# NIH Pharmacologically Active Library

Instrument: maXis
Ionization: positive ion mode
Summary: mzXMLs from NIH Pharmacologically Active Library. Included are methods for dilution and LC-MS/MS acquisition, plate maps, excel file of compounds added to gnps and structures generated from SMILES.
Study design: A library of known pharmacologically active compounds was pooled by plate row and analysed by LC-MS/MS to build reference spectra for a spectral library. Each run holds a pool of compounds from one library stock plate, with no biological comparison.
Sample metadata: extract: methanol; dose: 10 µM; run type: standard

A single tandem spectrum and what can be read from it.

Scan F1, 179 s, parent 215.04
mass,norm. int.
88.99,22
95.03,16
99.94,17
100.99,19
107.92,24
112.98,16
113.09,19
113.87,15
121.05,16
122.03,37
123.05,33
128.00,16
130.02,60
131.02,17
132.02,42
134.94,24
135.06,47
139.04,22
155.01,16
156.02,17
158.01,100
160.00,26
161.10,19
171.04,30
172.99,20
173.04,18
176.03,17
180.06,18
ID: Tentative composition C7H8ClN4O2+.
